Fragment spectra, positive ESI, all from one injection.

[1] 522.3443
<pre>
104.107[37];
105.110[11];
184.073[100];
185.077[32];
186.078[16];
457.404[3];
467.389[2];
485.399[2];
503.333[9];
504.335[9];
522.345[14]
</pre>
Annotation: A weak lead: LPC 18:2, C26H50NO7P, [M+H]+. What was isolated is the M+2 isotope of that ion. Estimated probability 0.66. RT 6.7 min.

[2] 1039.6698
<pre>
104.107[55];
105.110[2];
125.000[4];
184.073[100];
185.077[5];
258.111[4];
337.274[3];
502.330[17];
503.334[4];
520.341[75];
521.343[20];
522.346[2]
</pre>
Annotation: Best ion formula, uncertain: C52H101N2O14P2+. Class: Glycerophospholipids. Estimated probability 0.84. RT 6.7 min.
Peaks: 104.107 C5H14NO+; 184.073 C5H15NO4P+

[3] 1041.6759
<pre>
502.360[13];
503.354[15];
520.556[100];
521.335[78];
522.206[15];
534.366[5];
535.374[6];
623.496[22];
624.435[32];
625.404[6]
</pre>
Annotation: Best ion formula, uncertain: C52H101N2O14P2+. What was isolated is the M+2 isotope of that ion. RT 6.8 min.

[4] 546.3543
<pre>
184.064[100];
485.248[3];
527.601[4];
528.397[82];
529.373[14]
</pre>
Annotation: Best ion formula, uncertain: C28H53NO7P+. Class: Glycerophospholipids. A better scan would help confirm this. Estimated probability 0.71. RT 7.0 min.

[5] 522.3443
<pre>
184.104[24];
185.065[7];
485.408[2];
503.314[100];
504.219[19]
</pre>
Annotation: Best ion formula, uncertain: C26H51NO7P+. What was isolated is the M+2 isotope of that ion. Estimated probability 0.75. RT 6.7 min.

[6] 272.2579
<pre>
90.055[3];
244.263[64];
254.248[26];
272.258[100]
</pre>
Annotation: Likely formula C16H33NO2 ([M+H]+, ion C16H34NO2+). Estimated probability 0.84. RT 7.0 min.
Peaks: 90.055 C3H8NO2+; 244.263 C15H34NO+ (CO lost); 254.248 C16H32NO+ (H2O lost); 272.258 precursor

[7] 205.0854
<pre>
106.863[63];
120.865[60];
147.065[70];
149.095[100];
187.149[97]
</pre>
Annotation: Best ion formula, uncertain: C12H13O3+. RT 6.9 min.

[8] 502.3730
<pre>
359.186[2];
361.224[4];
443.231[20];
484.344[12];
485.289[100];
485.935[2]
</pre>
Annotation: Best ion formula, uncertain: C27H52NO7+. A better scan would help confirm this. Much of the strong signal is not assigned to this ion. RT 6.7 min.

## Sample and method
Organism or sample type: Homo sapiens
Method: LC-MS positive mode, Orbitrap Velos, CSH column
Extract: modified Folch chloroform/methanol
Material: plasma
Study: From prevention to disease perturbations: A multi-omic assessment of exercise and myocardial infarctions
